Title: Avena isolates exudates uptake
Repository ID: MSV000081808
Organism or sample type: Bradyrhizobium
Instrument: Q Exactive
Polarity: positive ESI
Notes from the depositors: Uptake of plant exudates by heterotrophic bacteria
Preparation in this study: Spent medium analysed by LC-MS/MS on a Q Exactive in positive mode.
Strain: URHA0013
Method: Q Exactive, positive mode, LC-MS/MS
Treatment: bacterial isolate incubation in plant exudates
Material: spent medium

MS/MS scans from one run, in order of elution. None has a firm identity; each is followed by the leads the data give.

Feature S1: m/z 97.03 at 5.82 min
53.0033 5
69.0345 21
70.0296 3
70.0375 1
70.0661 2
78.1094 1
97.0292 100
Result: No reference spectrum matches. No formula scored well. By mass alone: 69.0345 C4H5O+.

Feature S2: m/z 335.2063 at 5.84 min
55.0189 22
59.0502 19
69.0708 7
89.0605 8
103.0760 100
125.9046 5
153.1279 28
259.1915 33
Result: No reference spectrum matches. No formula scored well. By mass alone: 89.0605 C4H9O2+, 69.0708 C5H9+, 59.0502 C3H7O+, 55.0189 C3H3O+.

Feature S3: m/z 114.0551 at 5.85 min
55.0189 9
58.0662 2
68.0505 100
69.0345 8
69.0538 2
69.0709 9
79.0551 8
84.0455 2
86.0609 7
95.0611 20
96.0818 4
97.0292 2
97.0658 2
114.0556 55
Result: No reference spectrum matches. No formula scored well. By mass alone: 86.0609 C4H8NO+, 69.0345 C4H5O+, 68.0505 C4H6N+, 55.0189 C3H3O+.

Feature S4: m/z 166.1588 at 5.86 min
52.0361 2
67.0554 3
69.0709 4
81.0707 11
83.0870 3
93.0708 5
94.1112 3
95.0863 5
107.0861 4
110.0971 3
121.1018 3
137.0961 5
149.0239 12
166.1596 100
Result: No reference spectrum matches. No formula scored well. By mass alone: 121.1018 C9H13+, 110.0971 C7H12N+, 107.0861 C8H11+, 95.0863 C7H11+, 93.0708 C7H9+, 81.0707 C6H9+, 69.0709 C5H9+, 67.0554 C5H7+.

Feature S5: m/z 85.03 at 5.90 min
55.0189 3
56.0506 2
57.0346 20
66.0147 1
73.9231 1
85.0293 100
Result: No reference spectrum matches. No formula scored well. By mass alone: 57.0346 C3H5O+, 55.0189 C3H3O+.

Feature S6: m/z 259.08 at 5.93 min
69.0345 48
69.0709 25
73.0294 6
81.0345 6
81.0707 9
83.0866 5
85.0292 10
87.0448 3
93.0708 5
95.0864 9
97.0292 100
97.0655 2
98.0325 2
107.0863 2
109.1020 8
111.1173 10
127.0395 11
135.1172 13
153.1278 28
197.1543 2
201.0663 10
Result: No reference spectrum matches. No formula scored well. By mass alone: 97.0292 C5H5O2+, 95.0864 C7H11+, 93.0708 C7H9+, 85.0292 C4H5O2+, 81.0707 C6H9+, 81.0345 C5H5O+, 73.0294 C3H5O2+, 69.0709 C5H9+, 69.0345 C4H5O+.

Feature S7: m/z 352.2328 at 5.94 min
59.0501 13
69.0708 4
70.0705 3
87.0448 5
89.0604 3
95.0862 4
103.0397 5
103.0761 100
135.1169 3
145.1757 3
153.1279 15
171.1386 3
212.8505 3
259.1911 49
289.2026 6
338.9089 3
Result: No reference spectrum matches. No formula scored well. By mass alone: 87.0448 C4H7O2+, 59.0501 C3H7O+.

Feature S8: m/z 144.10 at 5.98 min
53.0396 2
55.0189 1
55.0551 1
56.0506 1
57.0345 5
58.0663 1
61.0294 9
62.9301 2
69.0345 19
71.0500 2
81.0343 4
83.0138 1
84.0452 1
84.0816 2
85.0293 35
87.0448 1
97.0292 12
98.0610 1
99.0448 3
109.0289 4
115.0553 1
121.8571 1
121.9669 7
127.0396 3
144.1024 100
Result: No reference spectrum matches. No formula scored well.

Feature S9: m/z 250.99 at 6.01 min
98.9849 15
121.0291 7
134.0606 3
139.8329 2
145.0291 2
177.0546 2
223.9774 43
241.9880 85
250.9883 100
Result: Likely inorganic or metal-containing ion. Confidence 0.80.

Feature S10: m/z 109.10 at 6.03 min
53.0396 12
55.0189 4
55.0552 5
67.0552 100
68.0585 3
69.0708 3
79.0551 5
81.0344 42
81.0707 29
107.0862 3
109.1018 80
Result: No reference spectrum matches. No formula scored well.

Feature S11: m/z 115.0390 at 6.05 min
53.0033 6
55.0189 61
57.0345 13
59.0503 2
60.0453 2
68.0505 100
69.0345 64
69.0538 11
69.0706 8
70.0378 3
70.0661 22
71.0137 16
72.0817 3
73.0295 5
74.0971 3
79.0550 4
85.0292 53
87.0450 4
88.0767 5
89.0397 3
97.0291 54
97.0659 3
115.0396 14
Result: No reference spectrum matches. No formula scored well. By mass alone: 85.0292 C4H5O2+, 71.0137 C3H3O2+, 69.0345 C4H5O+, 57.0345 C3H5O+, 55.0189 C3H3O+.

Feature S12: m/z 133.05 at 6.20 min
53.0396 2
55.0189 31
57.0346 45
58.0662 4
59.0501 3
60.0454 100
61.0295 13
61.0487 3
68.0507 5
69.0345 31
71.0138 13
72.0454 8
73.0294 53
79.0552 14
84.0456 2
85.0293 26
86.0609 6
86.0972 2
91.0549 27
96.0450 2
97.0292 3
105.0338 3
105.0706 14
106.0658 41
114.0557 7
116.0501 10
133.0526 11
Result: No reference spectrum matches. No formula scored well. By mass alone: 85.0293 C4H5O2+, 79.0552 C6H7+, 73.0294 C3H5O2+, 72.0454 C3H6NO+, 71.0138 C3H3O2+, 69.0345 C4H5O+, 61.0295 C2H5O2+, 60.0454 C2H6NO+, 57.0346 C3H5O+, 55.0189 C3H3O+.

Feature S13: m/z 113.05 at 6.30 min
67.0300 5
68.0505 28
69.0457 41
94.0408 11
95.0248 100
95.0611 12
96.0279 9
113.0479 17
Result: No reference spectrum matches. No formula scored well. By mass alone: 68.0505 C4H6N+.

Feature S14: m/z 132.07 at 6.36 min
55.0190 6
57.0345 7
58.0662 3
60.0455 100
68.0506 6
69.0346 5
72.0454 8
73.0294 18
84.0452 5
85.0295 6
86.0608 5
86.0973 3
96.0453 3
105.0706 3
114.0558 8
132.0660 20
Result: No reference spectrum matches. No formula scored well.

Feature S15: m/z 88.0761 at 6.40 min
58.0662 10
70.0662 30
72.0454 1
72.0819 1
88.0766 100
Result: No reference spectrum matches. No formula scored well. By mass alone: 70.0662 C4H8N+, 58.0662 C3H8N+. Commonly read as 70.0662 (proline immonium), though other structures fit.

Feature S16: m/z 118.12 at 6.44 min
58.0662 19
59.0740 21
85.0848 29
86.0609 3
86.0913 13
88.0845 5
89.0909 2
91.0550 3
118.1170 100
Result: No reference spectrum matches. No formula scored well.
